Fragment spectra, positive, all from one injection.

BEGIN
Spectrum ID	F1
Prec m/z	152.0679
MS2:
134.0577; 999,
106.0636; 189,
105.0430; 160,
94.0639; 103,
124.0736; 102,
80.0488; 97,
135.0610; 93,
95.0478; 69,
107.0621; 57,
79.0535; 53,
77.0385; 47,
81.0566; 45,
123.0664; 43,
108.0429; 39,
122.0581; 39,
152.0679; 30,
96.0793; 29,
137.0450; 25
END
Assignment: Precursor loses H2O to 134.0577. Fragments with one fitting formula: 94.0639 C6H8N+, 80.0488 C5H6N+. Tentative formulas, best first: C6H11NNaO2+ 0.14. It comes off at 20 s.

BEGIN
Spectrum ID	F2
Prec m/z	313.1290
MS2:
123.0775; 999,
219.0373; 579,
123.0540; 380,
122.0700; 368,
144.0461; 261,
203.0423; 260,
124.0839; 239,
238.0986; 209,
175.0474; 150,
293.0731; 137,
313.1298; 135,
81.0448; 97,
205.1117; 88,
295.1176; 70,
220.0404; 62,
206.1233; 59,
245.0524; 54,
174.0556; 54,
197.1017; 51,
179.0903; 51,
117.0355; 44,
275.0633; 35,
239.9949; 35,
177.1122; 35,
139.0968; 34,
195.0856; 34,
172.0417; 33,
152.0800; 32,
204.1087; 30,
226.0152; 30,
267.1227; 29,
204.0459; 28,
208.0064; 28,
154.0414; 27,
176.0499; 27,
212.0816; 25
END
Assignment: Fragments with one fitting formula: 122.0700 C6H8N3+, 81.0448 C4H5N2+. It comes off at 23 s.

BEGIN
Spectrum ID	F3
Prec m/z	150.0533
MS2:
94.0646; 999 C6H8N+ loss of C2O2,
150.0536; 589 precursor,
122.0589; 485 C7H8NO+ loss of CO,
134.0582; 366,
105.0431; 301,
106.0638; 255 C7H8N+ loss of CO2,
148.0383; 193,
93.0565; 169 C6H7N+•,
95.0489; 164 C6H7O+ loss of C2HNO,
123.0620; 106,
107.0699; 88,
123.0757; 88,
80.0491; 77 C5H6N+ loss of C3H2O2,
67.0555; 77,
77.0379; 70 C6H5+ loss of C2H3NO2,
96.0446; 67 C5H6NO+ loss of C3H2O,
95.0669; 56,
108.0439; 51 C6H6NO+ loss of C2H2O,
65.0402; 45,
108.0801; 42,
124.0751; 37,
79.0539; 30,
78.0321; 24,
120.0440; 24,
92.0468; 22,
81.0352; 21,
91.0420; 21
END
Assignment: Ion formula C8H8NO2+; adduct and structure open. It comes off at 25 s.
Candidates, with the chance of each: Pyridoxal, Cc1ncc(CO)c(C=O)c1O as [M+H-H2O]+: 21% | dopaminechrome (enol form), O=C1C=C2CCN=C2C=C1O as [M+H]+: 12% | 1,4-dihydropyrano[4,3-c]pyridin-3-one, O=C1Cc2cnccc2CO1 as [M+H]+: 7% | 7-methyl-3H-furo[2,3-c]pyridin-2-one, Cc1nccc2c1OC(=O)C2 as [M+H]+: 4% | 3-methyl-3H-furo[3,2-b]pyridin-2-one, CC1C(=O)Oc2cccnc21 as [M+H]+: 3% | not listed: 53%

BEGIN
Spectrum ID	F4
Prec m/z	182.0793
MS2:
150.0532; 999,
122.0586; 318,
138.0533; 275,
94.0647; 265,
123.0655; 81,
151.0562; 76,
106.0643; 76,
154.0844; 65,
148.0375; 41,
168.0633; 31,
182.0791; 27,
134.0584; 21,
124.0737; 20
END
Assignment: Precursor loses CH4O to 150.0532, C2H4O2 to 122.0586. Fragments with one fitting formula: 106.0643 C7H8N+, 94.0647 C6H8N+. It comes off at 25 s.

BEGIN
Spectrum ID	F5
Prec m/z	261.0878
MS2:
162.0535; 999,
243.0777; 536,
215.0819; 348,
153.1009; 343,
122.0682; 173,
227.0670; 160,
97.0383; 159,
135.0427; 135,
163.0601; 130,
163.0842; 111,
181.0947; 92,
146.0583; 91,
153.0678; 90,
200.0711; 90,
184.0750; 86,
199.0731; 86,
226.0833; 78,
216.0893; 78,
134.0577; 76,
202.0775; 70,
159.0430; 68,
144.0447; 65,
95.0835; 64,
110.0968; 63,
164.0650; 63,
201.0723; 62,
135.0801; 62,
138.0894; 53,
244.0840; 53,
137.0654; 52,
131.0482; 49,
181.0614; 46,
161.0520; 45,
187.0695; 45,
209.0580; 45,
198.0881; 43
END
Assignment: Tentative composition C13H13N2O4+. It comes off at 28 s.

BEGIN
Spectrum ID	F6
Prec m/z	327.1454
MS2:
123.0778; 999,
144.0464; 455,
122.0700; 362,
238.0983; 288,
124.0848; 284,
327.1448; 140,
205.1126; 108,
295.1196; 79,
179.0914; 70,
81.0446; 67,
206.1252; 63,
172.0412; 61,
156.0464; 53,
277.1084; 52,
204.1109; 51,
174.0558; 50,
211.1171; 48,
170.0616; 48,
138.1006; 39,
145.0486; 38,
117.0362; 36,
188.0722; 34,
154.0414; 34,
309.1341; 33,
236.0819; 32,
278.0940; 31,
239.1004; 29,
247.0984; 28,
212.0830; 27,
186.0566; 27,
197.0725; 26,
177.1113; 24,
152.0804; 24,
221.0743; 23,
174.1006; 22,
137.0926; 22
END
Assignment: Fragments with one fitting formula: 122.0700 C6H8N3+, 81.0446 C4H5N2+. It comes off at 29 s.

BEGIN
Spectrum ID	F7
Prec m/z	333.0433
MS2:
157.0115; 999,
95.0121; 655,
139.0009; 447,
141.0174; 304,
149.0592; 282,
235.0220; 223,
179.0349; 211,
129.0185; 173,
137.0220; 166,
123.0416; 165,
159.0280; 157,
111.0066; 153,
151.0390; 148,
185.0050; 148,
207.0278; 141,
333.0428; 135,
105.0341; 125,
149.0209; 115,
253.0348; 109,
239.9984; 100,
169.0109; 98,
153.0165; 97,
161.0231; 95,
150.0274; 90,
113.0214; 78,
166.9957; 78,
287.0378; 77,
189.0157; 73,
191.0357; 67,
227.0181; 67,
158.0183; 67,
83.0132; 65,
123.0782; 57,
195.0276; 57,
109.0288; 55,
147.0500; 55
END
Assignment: Precursor loses C6H8O6 to 157.0115. Fragments with one fitting formula: 129.0185 C5H5O4+, 111.0066 C5H3O3+, 109.0288 C6H5O2+, 95.0121 C5H3O2+, 83.0132 C4H3O2+. It comes off at 33 s.

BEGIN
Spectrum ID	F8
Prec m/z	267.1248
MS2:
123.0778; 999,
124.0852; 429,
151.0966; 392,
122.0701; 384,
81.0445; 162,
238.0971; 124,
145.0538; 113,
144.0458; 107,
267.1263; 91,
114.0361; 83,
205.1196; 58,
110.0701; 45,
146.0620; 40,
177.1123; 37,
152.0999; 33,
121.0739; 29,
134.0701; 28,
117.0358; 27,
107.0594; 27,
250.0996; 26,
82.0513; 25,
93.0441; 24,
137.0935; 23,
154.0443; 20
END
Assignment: Fragments with one fitting formula: 122.0701 C6H8N3+, 81.0445 C4H5N2+. It comes off at 34 s.

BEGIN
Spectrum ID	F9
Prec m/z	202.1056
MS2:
142.0850; 999 C7H12NO2+ loss of C2H4O2,
124.0747; 941,
98.0233; 529 C4H4NO2+,
202.1055; 519 precursor,
95.0482; 371 C6H7O+,
113.0586; 289 C6H9O2+ loss of C3H7NO2,
96.0800; 272 C6H10N+,
184.0943; 244,
116.0331; 198 C4H6NO3+ loss of C5H10O,
70.0292; 175 C3H4NO+,
86.0958; 73 C5H12N+,
72.0445; 68 C3H6NO+,
138.0916; 67 C8H12NO+ loss of CH2O2 + H2O,
143.0867; 64,
148.0941; 60,
130.0862; 58 C6H12NO2+ loss of C3H4O2,
73.0289; 56 C3H5O2+,
125.0773; 50,
81.0705; 46,
128.0370; 45,
96.0500; 42,
156.0993; 40,
97.0638; 36,
90.0560; 35,
112.0724; 34,
85.0622; 33,
79.0544; 33,
67.0539; 32,
98.0913; 31,
99.0278; 28
END
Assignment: Tentative composition C9H16NO4+. It comes off at 38 s.
Candidates for C9H17NO5 [M+H-H2O]+, with the chance of each: pantothenic acid, CC(C)(CO)C(O)C(=O)NCCC(=O)O: 21% | not listed: 79%

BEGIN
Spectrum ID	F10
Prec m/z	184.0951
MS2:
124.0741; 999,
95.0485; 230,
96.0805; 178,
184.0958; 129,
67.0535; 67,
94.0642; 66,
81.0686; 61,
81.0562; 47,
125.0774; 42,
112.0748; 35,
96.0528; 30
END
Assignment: Fragments with one fitting formula: 96.0805 C6H10N+, 94.0642 C6H8N+, 81.0686 C6H9+, 67.0535 C5H7+. It comes off at 38 s.

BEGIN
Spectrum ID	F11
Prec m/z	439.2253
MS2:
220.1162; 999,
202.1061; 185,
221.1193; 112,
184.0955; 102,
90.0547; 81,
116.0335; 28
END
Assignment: The ion at 220.1162 would be the monomer if this is a proton-bound dimer. Fragments with one fitting formula: 90.0547 C3H8NO2+. Tentative formulas, best first: C22H35N2O5S+ 0.23. It comes off at 40 s.

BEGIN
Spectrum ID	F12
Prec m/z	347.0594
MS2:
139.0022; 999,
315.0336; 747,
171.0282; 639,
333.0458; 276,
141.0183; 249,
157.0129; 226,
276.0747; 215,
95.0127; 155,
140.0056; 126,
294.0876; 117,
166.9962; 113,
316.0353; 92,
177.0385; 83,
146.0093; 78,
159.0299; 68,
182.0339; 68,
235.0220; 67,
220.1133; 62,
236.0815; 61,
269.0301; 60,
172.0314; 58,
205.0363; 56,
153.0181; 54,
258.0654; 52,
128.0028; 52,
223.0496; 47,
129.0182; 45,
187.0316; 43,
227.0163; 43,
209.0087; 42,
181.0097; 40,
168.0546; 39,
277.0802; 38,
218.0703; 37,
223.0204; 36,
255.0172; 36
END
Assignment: Precursor loses C6H12O6 to 166.9962. Fragments with one fitting formula: 141.0183 C6H5O4+, 95.0127 C5H3O2+. It comes off at 43 s.

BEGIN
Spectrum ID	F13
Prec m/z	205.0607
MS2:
177.0646; 999 C9H9N2O2+ loss of CO,
149.0706; 705 C8H9N2O+ loss of C2O2,
205.0610; 290 precursor,
132.0456; 109,
106.0659; 103,
178.0670; 62,
104.0490; 56 C7H6N+,
122.0620; 56,
177.0253; 46,
150.0760; 44,
147.0527; 39
END
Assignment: C10H9N2O3+; most likely C10H8N2O3 as [M+H]+. No structure assigned. It comes off at 47 s.

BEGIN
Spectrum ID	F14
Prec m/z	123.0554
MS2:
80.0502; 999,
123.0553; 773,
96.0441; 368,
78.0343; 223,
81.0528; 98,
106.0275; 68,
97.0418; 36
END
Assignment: Tentative composition C6H7N2O+. This spectrum alone may not be enough to confirm it. It comes off at 54 s.

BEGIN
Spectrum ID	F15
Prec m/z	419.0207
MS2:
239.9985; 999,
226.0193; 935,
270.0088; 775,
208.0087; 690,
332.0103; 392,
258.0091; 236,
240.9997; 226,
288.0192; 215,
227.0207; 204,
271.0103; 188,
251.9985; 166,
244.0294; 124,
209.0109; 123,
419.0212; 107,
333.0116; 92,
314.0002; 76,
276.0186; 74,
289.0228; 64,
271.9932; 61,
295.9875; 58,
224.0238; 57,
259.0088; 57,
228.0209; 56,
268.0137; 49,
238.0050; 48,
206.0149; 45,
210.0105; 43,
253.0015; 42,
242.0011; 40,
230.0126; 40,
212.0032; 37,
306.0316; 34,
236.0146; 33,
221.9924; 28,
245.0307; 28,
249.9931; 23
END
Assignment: Tentative formulas, best first: C14H15N2O9S2+ 0.19. It comes off at 55 s.

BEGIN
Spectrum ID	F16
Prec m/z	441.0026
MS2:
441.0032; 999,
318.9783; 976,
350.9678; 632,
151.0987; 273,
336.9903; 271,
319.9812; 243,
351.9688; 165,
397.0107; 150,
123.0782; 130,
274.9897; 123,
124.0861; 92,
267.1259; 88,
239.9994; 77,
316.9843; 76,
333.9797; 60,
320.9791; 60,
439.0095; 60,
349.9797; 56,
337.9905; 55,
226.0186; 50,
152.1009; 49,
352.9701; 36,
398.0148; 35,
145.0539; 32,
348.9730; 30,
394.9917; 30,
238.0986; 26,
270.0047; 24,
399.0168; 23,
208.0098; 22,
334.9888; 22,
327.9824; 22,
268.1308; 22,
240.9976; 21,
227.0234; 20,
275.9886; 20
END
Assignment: Precursor loses CO2 to 397.0107. It comes off at 57 s.

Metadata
Source given for the study: food metagenome
Instrument: maXis
Study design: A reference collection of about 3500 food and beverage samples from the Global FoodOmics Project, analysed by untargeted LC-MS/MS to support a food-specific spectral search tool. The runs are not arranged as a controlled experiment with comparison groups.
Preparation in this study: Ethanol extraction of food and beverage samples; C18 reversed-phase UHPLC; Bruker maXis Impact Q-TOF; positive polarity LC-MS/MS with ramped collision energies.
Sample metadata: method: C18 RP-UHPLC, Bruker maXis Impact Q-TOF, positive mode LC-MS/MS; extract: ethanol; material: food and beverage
Dataset: Global Foodomics dataset 3500
Accession: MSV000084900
